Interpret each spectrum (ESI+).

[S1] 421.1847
89.0598 441 = C4H9O2+, 99.0442 504 = C5H7O2+
101.0598 203 = C5H9O2+, 107.0855 120 = C8H11+
109.0648 104 = C7H9O+, 119.0856 101 = C9H11+
133.0860 236 = C6H13O3+, 173.0791 113
333.2029 113, 357.1711 104 = C21H25O5+ (loss of CH2O2 + H2O)
377.1944 328, 385.1601 92
403.1695 124, 421.1843 999 = C22H29O8+ precursor
Assignment: Likely formula C22H28O8 ([M+H]+, ion C22H29O8+). A better scan would help confirm this. tR 7.1 min.

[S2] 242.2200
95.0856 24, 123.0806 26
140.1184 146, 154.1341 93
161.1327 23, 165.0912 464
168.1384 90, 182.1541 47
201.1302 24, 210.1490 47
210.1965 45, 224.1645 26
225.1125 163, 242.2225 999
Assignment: No formula scored well. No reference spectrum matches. tR 7.1 min.

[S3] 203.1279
79.0545 92 = C6H7+ (loss of C4H12O4), 81.0702 74 = C6H9+ (loss of C4H10O4)
83.0858 194 = C6H11+ (loss of C4H8O4), 93.0700 84 = C7H9+ (loss of C3H10O4)
97.1013 759 = C7H13+ (loss of C3H6O4), 107.0857 304 = C8H11+ (loss of C2H8O4)
125.0962 999 = C8H13O+ (loss of C2H6O3), 135.0806 224 = C9H11O+ (loss of CH8O3)
153.0912 143 = C9H13O2+ (loss of CH6O2), 157.1015 100
157.1223 59 = C9H17O2+ (loss of CH2O2), 171.1018 55 = C9H15O3+ (loss of CH4O)
175.0757 128, 203.1271 166 = C10H19O4+ precursor
Assignment: [M+H]+ of C10H18O4; a weak lead is COC(=O)CCCCCCCC(=O)O or something close to it. tR 7.1 min.
Structure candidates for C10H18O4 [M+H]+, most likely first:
0.39 COC(=O)CCCCCCCC(=O)O
0.09 Sebacic acid, O=C(O)CCCCCCCCC(=O)O
0.52 not listed

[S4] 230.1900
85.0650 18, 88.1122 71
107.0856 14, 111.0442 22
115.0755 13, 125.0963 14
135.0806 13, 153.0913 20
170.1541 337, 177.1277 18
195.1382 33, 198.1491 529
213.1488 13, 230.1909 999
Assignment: Fragments with one fitting formula: 88.1122 C5H14N+. No formula scored well. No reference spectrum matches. tR 7.1 min.

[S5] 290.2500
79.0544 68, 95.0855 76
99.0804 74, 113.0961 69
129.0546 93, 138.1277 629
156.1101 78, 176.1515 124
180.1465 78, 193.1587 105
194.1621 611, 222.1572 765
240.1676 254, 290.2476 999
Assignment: Fragments with one fitting formula: 79.0544 C6H7+. No formula scored well. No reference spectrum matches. tR 7.2 min.

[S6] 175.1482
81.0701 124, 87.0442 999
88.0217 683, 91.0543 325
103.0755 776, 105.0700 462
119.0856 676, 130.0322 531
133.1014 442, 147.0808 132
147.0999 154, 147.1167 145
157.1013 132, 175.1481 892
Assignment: Ion formula C13H19+; adduct and structure open. tR 7.2 min.

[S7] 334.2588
81.0701 162 = C6H9+, 95.0857 244 = C7H11+
109.1013 179 = C8H13+, 121.1012 213 = C9H13+
126.0220 999, 174.9527 517
219.1743 378 = C15H23O+ (loss of C2H13NO4), 221.1538 383 = C14H21O2+ (loss of C3H15NO3)
239.1639 370 = C14H23O3+ (loss of C3H13NO2), 299.1274 203
316.1577 287, 316.1946 178
317.1389 274, 317.1751 248
Assignment: Likely formula C17H32O5 ([M+NH4]+, ion C17H36NO5+). tR 7.2 min.

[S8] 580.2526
88.0395 90 = C3H6NO2+, 106.0500 54 = C3H8NO3+
137.0598 243 = C8H9O2+, 159.1170 46 = C12H15+
161.1327 91 = C12H17+, 173.1327 76 = C13H17+
239.1795 70 = C18H23+, 267.1750 73 = C19H23O+
285.1850 126 = C19H25O2+, 303.1953 999 = C19H27O3+
377.2328 382 = C22H33O5+, 390.2279 72 = C22H32NO5+ (loss of C3H11O7P)
457.1991 215 = C22H34O8P+ (loss of C3H9NO4), 544.2300 58 = C25H39NO10P+ (loss of 2 H2O)
Assignment: Best ion formula, uncertain: C25H43NO12P+. tR 7.2 min.

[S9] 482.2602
111.0441 658 = C6H7O2+, 115.0753 190 = C6H11O2+
129.0549 256 = C6H9O3+, 143.0704 367 = C7H11O3+
155.0704 998 = C8H11O3+, 161.0814 426 = C7H13O4+
173.0815 476 = C8H13O4+, 187.0967 943 = C9H15O4+
217.1071 999 = C10H17O5+, 249.1326 294 = C11H21O6+
261.1324 202, 401.1945 194
433.2067 208 = C20H33O10+ (loss of CH7NO), 447.2020 338
Assignment: Likely formula C21H36O11 ([M+NH4]+, ion C21H40NO11+). tR 7.2 min.

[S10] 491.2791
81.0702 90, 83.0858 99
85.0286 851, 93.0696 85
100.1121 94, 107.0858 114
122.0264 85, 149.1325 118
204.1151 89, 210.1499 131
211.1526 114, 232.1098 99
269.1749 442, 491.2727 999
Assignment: Fragments with one fitting formula: 149.1325 C11H17+, 107.0858 C8H11+, 100.1121 C6H14N+, 93.0696 C7H9+, 85.0286 C4H5O2+, 83.0858 C6H11+, 81.0702 C6H9+. No formula scored well. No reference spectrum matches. tR 7.2 min.

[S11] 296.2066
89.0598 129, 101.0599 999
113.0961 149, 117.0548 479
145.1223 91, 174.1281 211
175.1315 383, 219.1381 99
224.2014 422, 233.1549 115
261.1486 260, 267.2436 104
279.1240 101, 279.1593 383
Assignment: Ion formula C13H30NO6+; adduct and structure open. A better scan would help confirm this. tR 7.2 min.

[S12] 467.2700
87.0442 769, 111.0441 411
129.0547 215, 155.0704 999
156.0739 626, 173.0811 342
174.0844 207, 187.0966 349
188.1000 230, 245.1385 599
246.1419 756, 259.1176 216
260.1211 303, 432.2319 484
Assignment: Neutral losses: H2O + NH3 to 432.2319. Fragments with one fitting formula: 173.0811 C8H13O4+, 155.0704 C8H11O3+, 129.0547 C6H9O3+, 111.0441 C6H7O2+, 87.0442 C4H7O2+. No formula scored well. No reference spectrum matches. tR 7.2 min.

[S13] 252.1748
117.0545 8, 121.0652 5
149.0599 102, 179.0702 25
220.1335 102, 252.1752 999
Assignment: No formula scored well. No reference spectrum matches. tR 7.2 min.

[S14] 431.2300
83.0493 243 = C5H7O+, 85.0286 86 = C4H5O2+
95.0855 115 = C7H11+, 101.0598 346 = C5H9O2+
109.1013 65 = C8H13+, 111.0442 999 = C6H7O2+
123.0804 94 = C8H11O+, 129.0547 509 = C6H9O3+
147.0654 94 = C6H11O4+, 169.0863 366 = C9H13O3+
187.0967 931 = C9H15O4+, 227.1280 335 = C12H19O4+
245.1382 336 = C12H21O5+ (loss of C9H14O4), 373.1859 253 = C18H29O8+ (loss of C3H6O)
Assignment: Likely formula C21H34O9 ([M+H]+, ion C21H35O9+). tR 7.2 min.

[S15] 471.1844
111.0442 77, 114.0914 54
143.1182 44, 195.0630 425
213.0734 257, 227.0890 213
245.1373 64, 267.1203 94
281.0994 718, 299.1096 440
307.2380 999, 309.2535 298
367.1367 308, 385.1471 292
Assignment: Fragments with one fitting formula: 114.0914 C6H12NO+, 111.0442 C6H7O2+. No formula scored well. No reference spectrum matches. tR 7.2 min.

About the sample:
Source given for the study: environmental samples
Mass spectrometer: Q Exactive
Preparation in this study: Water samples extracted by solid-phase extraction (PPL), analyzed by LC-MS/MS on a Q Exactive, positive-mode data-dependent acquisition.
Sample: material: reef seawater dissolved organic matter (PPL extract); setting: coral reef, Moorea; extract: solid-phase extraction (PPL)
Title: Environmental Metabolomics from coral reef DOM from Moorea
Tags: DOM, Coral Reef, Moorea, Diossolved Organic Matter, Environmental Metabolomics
